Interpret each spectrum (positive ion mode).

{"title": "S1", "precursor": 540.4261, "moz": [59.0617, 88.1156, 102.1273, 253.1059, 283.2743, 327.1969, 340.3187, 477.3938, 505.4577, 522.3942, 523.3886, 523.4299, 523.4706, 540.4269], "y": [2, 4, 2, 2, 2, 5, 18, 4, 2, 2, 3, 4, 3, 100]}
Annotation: Tentative composition C31H58NO6+. Observed at 3.9 min.
Peaks: 540.4269 precursor; 477.3938 C30H53O4+ loss of CH5NO2; 340.3187 C21H42NO2+; 253.1059 C13H17O5+; 102.1273 C6H16N+

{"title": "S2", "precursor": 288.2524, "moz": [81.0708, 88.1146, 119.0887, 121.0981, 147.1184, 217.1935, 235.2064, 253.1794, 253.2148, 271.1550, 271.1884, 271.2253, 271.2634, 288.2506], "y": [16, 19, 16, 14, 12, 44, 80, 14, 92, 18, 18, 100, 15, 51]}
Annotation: Tentative composition C16H34NO3+. The call may need more than this one scan. Observed at 4.0 min.
Peaks: 288.2506 precursor; 271.2253 C16H31O3+ loss of NH3; 253.2148 C16H29O2+ loss of H2O + NH3; 235.2064 C16H27O+ loss of 2 H2O + NH3; 217.1935 C16H25+ loss of H9NO3

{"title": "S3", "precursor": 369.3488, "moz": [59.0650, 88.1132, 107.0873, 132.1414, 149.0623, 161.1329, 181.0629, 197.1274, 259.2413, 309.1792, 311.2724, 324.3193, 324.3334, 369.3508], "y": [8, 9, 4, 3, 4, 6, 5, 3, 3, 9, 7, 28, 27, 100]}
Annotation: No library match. No formula scored well. Fragments with one fitting formula: 161.1329 C12H17+. Observed at 4.1 min.

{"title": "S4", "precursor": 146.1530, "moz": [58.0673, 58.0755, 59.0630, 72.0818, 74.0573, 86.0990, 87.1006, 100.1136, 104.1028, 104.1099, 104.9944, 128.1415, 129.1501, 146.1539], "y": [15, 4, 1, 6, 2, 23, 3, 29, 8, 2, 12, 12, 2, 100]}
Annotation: Tentative composition C8H20NO+. The call may need more than this one scan. Observed at 4.2 min.

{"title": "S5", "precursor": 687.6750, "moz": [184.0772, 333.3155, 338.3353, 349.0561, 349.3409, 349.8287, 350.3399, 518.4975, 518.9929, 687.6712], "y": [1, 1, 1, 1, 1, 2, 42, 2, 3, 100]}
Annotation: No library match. Tentative formulas, best first: C45H87N2O2+ (score 0.30, explains 39%). Observed at 4.4 min.

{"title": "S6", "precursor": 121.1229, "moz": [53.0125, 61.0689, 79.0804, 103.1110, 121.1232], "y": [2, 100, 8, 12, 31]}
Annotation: Tentative composition C6H17O2+. Some main peaks are unassigned, so the spectrum may be mixed. Observed at 5.0 min.

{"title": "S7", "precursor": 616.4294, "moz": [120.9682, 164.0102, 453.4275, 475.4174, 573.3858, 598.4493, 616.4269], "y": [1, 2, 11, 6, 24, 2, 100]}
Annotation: Likely the lipid LPE 26:0 (C31H64NO7P, [M+Na]+). Observed at 5.1 min.
Peaks: 616.4269 precursor; 573.3858 C29H59NaO7P+ loss of C2H5N; 453.4275 C29H57O3+

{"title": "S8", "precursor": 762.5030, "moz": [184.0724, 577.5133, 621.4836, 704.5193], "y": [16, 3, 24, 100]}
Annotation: Ion formula C43H73NO8P+; adduct and structure open. Observed at 5.6 min.

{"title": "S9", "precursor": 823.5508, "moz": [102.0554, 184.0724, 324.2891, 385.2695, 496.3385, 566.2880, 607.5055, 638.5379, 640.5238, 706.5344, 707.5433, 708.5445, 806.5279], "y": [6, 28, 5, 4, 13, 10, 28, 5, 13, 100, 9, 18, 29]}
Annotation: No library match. No formula scored well. Losses from the precursor: NH3 to 806.5279. Fragments with one fitting formula: 102.0554 C4H8NO2+. Observed at 5.8 min.

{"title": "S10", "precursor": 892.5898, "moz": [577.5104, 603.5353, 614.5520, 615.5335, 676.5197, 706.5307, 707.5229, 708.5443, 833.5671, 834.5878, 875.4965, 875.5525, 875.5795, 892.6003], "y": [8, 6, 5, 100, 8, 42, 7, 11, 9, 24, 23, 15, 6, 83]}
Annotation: Tentative composition C46H87NO13P+. Observed at 5.9 min.
Peaks: 708.5443 C45H75NO3P+; 706.5307 C42H75O6P+•; 615.5335 C40H71O4+; 614.5520 C40H72NO3+; 603.5353 C39H71O4+

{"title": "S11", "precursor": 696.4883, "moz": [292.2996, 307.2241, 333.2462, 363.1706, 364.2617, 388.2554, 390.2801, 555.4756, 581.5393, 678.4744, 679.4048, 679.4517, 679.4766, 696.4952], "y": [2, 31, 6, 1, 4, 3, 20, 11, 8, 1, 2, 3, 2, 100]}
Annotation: Tentatively the lipid PE O-34:5 (C39H70NO7P, [M+H]+). Observed at 6.0 min.
Peaks: 696.4952 precursor; 555.4756 C37H63O3+; 363.1706 C20H28O4P+; 333.2462 C24H31N+•; 307.2241 C19H31O3+; 292.2996 C20H38N+

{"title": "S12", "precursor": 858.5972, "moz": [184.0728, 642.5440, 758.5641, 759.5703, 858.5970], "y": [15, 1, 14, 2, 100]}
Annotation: Likely formula C50H84NO8P ([M+H]+, ion C50H85NO8P+). Likely class: Glycerophospholipids. Observed at 6.1 min.
Peaks: 858.5970 precursor; 184.0728 C5H15NO4P+

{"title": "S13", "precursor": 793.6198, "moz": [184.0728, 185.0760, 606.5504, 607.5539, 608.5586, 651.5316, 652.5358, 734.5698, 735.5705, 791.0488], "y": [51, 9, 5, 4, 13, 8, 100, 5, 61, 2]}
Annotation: Tentative composition C46H86N2O6P+. Observed at 6.5 min.

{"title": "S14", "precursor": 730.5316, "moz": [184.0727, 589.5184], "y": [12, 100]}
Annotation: Tentative composition C40H77NO8P+. Observed at 6.6 min.
Peaks: 589.5184 C38H69O4+; 184.0727 C5H15NO4P+

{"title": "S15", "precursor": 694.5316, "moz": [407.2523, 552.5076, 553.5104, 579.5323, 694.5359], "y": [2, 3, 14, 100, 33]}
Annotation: Ion formula C37H77NO8P+; adduct and structure open. Observed at 6.7 min.

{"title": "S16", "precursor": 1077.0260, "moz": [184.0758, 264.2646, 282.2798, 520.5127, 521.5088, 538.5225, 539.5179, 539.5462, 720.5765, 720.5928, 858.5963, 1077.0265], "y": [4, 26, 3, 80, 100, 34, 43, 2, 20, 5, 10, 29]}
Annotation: Tentative composition C68H135N2O6+. What was isolated is the M+1 isotope of that ion. Observed at 6.9 min.

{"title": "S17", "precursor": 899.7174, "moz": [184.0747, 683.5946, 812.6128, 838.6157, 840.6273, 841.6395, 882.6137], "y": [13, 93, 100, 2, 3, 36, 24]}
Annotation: Tentative composition C51H100N2O8P+. Observed at 7.0 min.
Peaks: 841.6395 C47H90N2O8P+ loss of C4H10; 812.6128 C46H87NO8P+ loss of C5H13N; 184.0747 C12H10NO+

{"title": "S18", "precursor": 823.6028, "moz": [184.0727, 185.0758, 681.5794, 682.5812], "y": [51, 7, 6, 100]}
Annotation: Ion formula C47H85NO8P+; adduct and structure open. What was isolated is the M+1 isotope of that ion. Observed at 7.4 min.

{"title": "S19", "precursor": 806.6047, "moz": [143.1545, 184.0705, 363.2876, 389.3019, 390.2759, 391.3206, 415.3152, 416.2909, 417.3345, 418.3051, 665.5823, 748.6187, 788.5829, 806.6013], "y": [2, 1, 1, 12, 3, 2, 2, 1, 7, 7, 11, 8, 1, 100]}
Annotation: Tentative composition C47H85NO7P+. This scan alone may not settle the call. Observed at 7.6 min.
Peaks: 806.6013 precursor; 418.3051 C22H45NO4P+; 417.3345 C27H45O3+; 416.2909 C22H43NO4P+; 391.3206 C25H43O3+; 389.3019 C25H41O3+; 363.2876 C23H39O3+

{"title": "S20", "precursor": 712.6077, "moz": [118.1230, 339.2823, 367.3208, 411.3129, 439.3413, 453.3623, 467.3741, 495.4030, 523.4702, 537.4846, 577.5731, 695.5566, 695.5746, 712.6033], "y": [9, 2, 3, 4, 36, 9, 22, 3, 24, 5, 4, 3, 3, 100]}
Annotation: Tentative composition C42H82NO7+. Likely class: Glycerolipids. Observed at 7.9 min.
Peaks: 712.6033 precursor; 537.4846 C34H65O4+; 523.4702 C33H63O4+; 495.4030 C30H55O5+; 467.3741 C28H51O5+; 439.3413 C26H47O5+; 367.3208 C23H43O3+

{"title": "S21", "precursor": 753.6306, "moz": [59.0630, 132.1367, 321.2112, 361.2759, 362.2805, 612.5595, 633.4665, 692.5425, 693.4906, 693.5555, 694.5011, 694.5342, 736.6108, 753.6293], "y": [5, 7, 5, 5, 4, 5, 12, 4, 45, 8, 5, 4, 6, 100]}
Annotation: Tentative composition C44H85N2O7+. This ion alone may not settle the call. Observed at 7.9 min.

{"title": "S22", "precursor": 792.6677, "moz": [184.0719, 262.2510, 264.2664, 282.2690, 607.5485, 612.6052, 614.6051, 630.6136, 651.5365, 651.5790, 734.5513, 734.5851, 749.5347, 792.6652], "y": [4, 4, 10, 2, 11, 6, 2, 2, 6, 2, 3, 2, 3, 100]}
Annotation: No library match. No formula scored well. Losses from the precursor: C6H10O5 to 630.6136, C6H12O6 to 612.6052. Observed at 7.9 min.

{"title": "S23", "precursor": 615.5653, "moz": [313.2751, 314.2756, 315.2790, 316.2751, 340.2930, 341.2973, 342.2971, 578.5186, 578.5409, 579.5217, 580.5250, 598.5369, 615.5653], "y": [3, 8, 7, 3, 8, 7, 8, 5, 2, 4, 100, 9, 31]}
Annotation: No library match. Tentative formulas, best first: C36H75N2O5+ (score 0.73, explains 59%). The first would be C36H71NO5 as [M+NH4]+. If C36H75N2O5+: fragments: 598.5369 C36H72NO5+, 580.5250 C36H70NO4+, 315.2790 C21H35N2+. Observed at 8.0 min.

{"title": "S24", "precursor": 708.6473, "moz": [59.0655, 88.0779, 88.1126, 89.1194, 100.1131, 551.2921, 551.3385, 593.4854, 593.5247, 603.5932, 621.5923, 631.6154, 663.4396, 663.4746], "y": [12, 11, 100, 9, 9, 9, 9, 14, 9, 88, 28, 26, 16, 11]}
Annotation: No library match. Tentative formulas, best first: C44H86NO5+ (score 0.31, explains 38%). Fragments with one fitting formula: 88.1126 C5H14N+. Observed at 8.0 min.

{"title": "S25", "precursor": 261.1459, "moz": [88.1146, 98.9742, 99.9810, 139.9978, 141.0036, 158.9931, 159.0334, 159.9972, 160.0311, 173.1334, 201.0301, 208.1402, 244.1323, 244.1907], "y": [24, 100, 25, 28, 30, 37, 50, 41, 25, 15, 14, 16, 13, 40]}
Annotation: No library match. No formula scored well. Observed at 8.1 min.

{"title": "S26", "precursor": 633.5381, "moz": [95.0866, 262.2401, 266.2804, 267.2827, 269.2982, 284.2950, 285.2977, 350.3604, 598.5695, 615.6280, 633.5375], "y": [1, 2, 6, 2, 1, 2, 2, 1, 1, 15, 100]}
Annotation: Tentative composition C38H74NaO5+. This ion alone may not settle the call. Observed at 8.5 min.

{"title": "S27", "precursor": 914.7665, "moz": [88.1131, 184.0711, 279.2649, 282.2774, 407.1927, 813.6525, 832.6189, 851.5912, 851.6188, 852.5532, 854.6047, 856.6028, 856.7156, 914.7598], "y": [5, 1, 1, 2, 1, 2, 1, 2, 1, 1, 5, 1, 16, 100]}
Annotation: Tentative composition C57H102NO7+. What was isolated is the M+2 isotope of that ion. Observed at 8.6 min.

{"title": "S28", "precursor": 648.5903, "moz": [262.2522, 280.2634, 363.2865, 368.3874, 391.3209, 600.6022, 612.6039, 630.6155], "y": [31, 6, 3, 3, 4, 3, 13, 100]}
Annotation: Tentative composition C41H78NO4+. Some main peaks are unassigned, so the spectrum may be mixed. Observed at 8.6 min.

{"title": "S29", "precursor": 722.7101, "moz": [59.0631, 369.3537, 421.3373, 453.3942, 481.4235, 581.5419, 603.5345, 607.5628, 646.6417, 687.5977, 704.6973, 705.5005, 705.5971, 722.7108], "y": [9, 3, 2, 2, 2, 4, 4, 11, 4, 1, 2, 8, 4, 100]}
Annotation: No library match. No formula scored well. Losses from the precursor: H2O to 704.6973. Observed at 9.1 min.

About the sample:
Organism: Homo sapiens
Material: cultured cells
Strain: GSC 8-11
Genotype: ACADM knockdown (shACADM6)
Title: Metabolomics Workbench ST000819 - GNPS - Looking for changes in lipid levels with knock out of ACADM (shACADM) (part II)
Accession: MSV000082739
